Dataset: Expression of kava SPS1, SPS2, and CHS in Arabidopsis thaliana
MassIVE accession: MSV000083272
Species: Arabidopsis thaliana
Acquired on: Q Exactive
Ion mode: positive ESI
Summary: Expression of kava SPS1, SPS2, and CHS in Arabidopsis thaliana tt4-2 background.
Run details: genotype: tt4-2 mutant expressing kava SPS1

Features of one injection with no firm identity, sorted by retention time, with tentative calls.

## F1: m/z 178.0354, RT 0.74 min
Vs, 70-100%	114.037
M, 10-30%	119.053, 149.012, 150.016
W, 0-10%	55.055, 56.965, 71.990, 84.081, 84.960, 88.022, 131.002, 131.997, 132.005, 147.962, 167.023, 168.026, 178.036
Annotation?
Tentatively sulforaphane, C[S+]([O-])CCCCN=C=S (C6H11NOS2, [M+H]+). This spectrum alone may not be enough to confirm it. Confidence 0.64.
Chance of each structure for C6H11NOS2 [M+H]+: sulforaphane, C[S+]([O-])CCCCN=C=S: 0.64 | none of these: 0.36
Fragment ions: 55.055 = C4H7+ | 71.990 = C2H2NS+ | 84.081 = C5H10N+ (CH2OS2 lost) | 114.037 = C5H8NS+ (CH4OS lost) | 119.053 = C5H11OS+ (CHNS lost) | 178.036 = C6H12NOS2+ precursor

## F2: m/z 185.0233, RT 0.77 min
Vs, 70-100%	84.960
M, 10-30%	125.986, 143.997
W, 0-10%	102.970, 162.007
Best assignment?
Likely inorganic or metal-containing ion. Confidence 0.65.

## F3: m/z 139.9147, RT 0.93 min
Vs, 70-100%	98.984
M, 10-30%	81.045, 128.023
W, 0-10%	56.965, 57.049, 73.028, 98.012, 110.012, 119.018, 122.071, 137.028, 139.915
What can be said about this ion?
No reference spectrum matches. Formula: undetermined.

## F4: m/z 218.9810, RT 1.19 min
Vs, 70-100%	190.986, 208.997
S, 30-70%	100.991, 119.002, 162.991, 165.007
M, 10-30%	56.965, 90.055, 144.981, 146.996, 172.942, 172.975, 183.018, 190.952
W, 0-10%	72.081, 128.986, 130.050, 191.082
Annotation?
Reads as calcium adduct ion (CaC5H7O7+). Confidence 0.85.

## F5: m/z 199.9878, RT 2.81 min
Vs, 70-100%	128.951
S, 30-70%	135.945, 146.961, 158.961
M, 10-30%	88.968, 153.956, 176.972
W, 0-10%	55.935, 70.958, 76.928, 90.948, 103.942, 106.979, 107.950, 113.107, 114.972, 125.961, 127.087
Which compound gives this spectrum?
Likely inorganic or metal-containing ion. Confidence 0.80.

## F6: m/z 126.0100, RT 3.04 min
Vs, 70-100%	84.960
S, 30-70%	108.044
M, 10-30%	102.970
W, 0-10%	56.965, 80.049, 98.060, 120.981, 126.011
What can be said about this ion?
Likely inorganic or metal-containing ion. Confidence 0.80.

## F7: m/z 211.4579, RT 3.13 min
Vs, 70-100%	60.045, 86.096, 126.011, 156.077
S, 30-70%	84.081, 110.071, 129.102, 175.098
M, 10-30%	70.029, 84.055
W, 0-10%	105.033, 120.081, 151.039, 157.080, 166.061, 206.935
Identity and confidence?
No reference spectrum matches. Formula: undetermined.

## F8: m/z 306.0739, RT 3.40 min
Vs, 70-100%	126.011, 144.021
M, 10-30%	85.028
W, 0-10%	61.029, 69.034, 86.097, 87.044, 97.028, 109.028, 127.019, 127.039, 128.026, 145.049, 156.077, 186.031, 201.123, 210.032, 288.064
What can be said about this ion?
[M+H]+ of C12H16ClNO6; a weak lead is OCC1OC(OCc2ccc(Cl)nc2)C(O)C(O)C1O or something close to it. Confidence 0.51.
Chance of each structure for C12H16ClNO6 [M+H]+: OCC1OC(OCc2ccc(Cl)nc2)C(O)C(O)C1O: 0.39 | none of these: 0.61
Fragment ions: 85.028 = C4H5O2+ | 97.028 = C5H5O2+ | 126.011 = C6H5ClN+ | 127.039 = C6H7O3+ | 144.021 = C6H7ClNO+

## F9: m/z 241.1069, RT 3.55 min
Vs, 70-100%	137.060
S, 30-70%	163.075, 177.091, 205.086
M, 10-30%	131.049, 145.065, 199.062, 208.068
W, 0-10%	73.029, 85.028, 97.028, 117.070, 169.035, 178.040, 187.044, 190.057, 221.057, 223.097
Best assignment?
[M+H]+ of C12H16O5; a weak lead is 4-hydroxy-5-(4-hydroxy-3-methoxyphenyl)pentanoic acid, COc1cc(CC(O)CCC(=O)O)ccc1O or something close to it. Confidence 0.50.
Chance of each structure for C12H16O5 [M+H]+: 4-hydroxy-5-(4-hydroxy-3-methoxyphenyl)pentanoic acid, COc1cc(CC(O)CCC(=O)O)ccc1O: 0.39 | 3-hydroxy-5-(4-hydroxy-3-methoxyphenyl)pentanoic acid, COc1cc(CCC(O)CC(=O)O)ccc1O: 0.07 | none of these: 0.54
Fragment ions: 131.049 = C9H7O+ | 137.060 = C8H9O2+ | 145.065 = C10H9O+ (C2H8O4 lost) | 163.075 = C10H11O2+ (C2H6O3 lost) | 177.091 = C11H13O2+ (CH2O2 + H2O lost) | 205.086 = C12H13O3+ (2 H2O lost)

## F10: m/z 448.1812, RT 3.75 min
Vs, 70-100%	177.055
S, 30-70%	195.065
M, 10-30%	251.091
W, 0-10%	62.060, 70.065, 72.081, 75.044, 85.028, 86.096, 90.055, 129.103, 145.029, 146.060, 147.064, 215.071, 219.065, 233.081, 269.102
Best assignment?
[M+NH4]+ of C19H26O11; a weak lead is COc1cc(C=CC(=O)OCC(CO)OC2OC(CO)C(O)C(O)C2O)ccc1O or something close to it. Confidence 0.51.
Fragment ions: 177.055 = C10H9O3+ | 195.065 = C10H11O4+ | 219.065 = C12H11O4+ | 251.091 = C13H15O5+ | 269.102 = C13H17O6+

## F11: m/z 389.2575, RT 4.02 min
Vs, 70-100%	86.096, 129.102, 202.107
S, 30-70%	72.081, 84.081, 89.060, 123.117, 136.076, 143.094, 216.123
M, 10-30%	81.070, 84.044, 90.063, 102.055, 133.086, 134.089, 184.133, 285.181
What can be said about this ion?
Composition C16H38NO9+; not identified further. Likely class: Organooxygen compounds. What was isolated is the M+1 isotope of that ion. Confidence 0.96.

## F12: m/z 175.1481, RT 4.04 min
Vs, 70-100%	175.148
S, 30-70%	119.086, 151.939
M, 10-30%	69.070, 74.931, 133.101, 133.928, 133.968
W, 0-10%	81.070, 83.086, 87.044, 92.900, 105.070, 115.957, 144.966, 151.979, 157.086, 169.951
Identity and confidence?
Best ion formula, uncertain: C13H19+.

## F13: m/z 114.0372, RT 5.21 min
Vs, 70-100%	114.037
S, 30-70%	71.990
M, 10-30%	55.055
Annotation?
Likely 3-Butenyl isothiocyanate, C=CCCN=C=S (C5H7NS, [M+H]+). Confidence 0.79.
Chance of each structure for C5H7NS [M+H]+: 3-Butenyl isothiocyanate, C=CCCN=C=S: 0.79 | none of these: 0.21
Fragment ions: 55.055 = C4H7+ from *CCC=C | 71.990 = C2H2NS+ (C3H6 lost) | 114.037 = C5H8NS+ precursor

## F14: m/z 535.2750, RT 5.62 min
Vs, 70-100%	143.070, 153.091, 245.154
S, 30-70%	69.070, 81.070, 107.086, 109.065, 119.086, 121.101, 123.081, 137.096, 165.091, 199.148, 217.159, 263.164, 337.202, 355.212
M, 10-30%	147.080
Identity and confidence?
Ion C25H43O12+, likely [M+H]+ of C25H42O12; structure open. Confidence 0.87.
Fragment ions: 69.070 = C5H9+ | 81.070 = C6H9+ | 107.086 = C8H11+ | 109.065 = C7H9O+ | 119.086 = C9H11+ | 121.101 = C9H13+ | 123.081 = C8H11O+ | 137.096 = C9H13O+ | 143.070 = C7H11O3+ | 147.080 = C10H11O+ | 153.091 = C9H13O2+ | 165.091 = C10H13O2+ | 199.148 = C15H19+ | 217.159 = C15H21O+ | 245.154 = C16H21O2+ | 263.164 = C16H23O3+ | 337.202 = C19H29O5+ | 355.212 = C19H31O6+

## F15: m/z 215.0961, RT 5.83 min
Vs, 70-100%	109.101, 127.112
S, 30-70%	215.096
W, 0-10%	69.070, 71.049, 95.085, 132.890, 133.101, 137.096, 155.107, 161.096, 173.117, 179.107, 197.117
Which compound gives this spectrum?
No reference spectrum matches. Formula: undetermined. Fragments with one fitting formula: 155.107 C9H15O2+, 127.112 C8H15O+, 109.101 C8H13+.

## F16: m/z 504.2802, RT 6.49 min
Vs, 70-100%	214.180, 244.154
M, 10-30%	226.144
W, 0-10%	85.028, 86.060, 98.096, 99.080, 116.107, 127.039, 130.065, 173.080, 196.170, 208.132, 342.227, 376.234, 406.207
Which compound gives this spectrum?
Best ion formula, uncertain: C24H42NO10+. Confidence 0.75.
Fragment ions: 86.060 = C4H8NO+ | 99.080 = C6H11O+ | 116.107 = C6H14NO+ | 127.039 = C6H7O3+ | 214.180 = C12H24NO2+ | 226.144 = C12H20NO3+ | 244.154 = C12H22NO4+ | 342.227 = C18H32NO5+ | 406.207 = C18H32NO9+ (C6H10O lost)

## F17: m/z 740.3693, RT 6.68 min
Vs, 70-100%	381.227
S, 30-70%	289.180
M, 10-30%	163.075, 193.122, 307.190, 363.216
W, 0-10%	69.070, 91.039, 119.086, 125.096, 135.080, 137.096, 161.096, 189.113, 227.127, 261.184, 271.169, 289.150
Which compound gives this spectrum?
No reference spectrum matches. Formula: undetermined. Fragments with one fitting formula: 135.080 C9H11O+, 125.096 C8H13O+.

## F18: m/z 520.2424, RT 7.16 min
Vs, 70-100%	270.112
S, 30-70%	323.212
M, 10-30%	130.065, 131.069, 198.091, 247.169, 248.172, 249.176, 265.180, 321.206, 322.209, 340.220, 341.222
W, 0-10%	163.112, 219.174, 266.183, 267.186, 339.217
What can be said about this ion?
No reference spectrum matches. Formula: undetermined. Fragments with one fitting formula: 163.112 C11H15O+, 130.065 C9H8N+. Possible markers: 130.065 (indole methylene).

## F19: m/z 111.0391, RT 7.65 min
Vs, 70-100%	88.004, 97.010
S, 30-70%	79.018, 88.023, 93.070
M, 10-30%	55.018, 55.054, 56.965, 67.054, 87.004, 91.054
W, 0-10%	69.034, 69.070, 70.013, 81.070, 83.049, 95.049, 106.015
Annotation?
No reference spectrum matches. Formula: undetermined.

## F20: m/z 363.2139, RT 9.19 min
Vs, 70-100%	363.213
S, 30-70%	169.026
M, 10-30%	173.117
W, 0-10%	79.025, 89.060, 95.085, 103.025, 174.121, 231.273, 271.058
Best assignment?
A weak lead: FA 18:3;O3 methyl ester, C19H32O5, [M+Na]+. This ion alone may not settle the call. Confidence 0.53.
Fragment ions: 95.085 = C7H11+ | 173.117 = C9H17O3+ | 363.213 = C19H32NaO5+ precursor

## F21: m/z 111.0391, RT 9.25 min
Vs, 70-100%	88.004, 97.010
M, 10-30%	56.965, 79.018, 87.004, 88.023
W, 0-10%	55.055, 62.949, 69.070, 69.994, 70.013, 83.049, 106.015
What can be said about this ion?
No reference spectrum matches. Formula: undetermined.

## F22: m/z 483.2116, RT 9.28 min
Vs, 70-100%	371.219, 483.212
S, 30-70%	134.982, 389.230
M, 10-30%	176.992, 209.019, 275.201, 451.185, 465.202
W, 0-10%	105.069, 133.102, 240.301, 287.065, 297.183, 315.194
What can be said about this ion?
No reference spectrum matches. Candidate ion formulas, none certain: C22H37NaO8P+ (87% of fragment height). The first would be C22H37O8P as [M+Na]+. Under C22H37NaO8P+: peaks explained: 465.202 C22H35NaO7P+, 451.185 C21H33NaO7P+, 389.230 C21H34NaO5+, 275.201 C18H27O2+, 209.019 C4H11NaO6P+, 176.992 C3H7NaO5P+, 134.982 CH5NaO4P+. Losses from the precursor: H2O to 465.202, CH4O to 451.185.

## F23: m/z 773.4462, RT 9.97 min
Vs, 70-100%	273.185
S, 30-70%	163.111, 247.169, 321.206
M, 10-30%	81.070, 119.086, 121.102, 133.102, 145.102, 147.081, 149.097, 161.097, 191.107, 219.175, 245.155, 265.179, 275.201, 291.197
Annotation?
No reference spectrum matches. Formula: undetermined. Fragments with one fitting formula: 163.111 C11H15O+, 133.102 C10H13+, 119.086 C9H11+, 81.070 C6H9+.

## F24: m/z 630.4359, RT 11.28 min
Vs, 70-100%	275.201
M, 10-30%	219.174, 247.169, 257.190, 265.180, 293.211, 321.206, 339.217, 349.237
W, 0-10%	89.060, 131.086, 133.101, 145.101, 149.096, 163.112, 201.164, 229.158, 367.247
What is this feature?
Best ion formula, uncertain: C37H60NO7+. Confidence 0.83.
Fragment ions: 131.086 = C10H11+ | 133.101 = C10H13+ | 145.101 = C11H13+ | 149.096 = C10H13O+ | 163.112 = C11H15O+ | 201.164 = C15H21+ | 219.174 = C15H23O+ | 229.158 = C16H21O+ | 247.169 = C16H23O2+ | 257.190 = C18H25O+ | 265.180 = C16H25O3+ | 275.201 = C18H27O2+ | 293.211 = C18H29O3+ | 321.206 = C19H29O4+ | 339.217 = C19H31O5+ | 349.237 = C21H33O4+ | 367.247 = C21H35O5+

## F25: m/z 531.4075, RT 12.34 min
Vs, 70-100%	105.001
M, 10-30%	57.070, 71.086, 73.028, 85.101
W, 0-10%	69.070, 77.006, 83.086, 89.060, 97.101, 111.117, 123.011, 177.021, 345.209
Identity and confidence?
Likely CCCCCCCCCCCCOC(=O)CCSCCC(=O)OCCCCCCC(O)CCCCC or a close isomer (C30H58O5S, [M+H]+). Likely class: Carboxylic acids and derivatives. Confidence 0.87.
Chance of each structure for C30H58O5S [M+H]+: Didodecyl 3,3'-sulphinylbispropionate, CCCCCCCCCCCCOC(=O)CC[S+]([O-])CCC(=O)OCCCCCCCCCCCC: 0.30 | CCCCCCCCCCCCOC(=O)CCSCCC(=O)OCCCCCCC(O)CCCCC: 0.05 | CCCCCCCCCCCCOC(=O)CCSCC(O)C(=O)OCCCCCCCCCCCC: 0.04 | CC(C)CCCCCCCCCOC(=O)CC[S+]([O-])CCC(=O)OCCCCCCCCCC(C)C (in silico): 0.03 | CCCCCCCCCCCCOC(=O)CCSCCC(=O)OCCCCCCCCCCCCO (in silico): 0.03 | none of these: 0.55
Fragment ions: 57.070 = C4H9+ | 69.070 = C5H9+ | 71.086 = C5H11+ | 73.028 = C3H5O2+ | 83.086 = C6H11+ | 85.101 = C6H13+ | 97.101 = C7H13+ | 105.001 = C3H5O2S+ | 111.117 = C8H15+ | 123.011 = C3H7O3S+

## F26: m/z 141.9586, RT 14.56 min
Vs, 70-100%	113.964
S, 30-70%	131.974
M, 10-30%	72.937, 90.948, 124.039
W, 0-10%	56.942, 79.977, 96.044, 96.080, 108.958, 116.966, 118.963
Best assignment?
Likely inorganic or metal-containing ion. Confidence 0.80.

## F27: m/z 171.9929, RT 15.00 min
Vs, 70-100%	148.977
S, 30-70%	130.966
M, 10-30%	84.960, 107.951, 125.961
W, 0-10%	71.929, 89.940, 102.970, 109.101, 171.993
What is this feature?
Likely inorganic or metal-containing ion. Confidence 0.80.
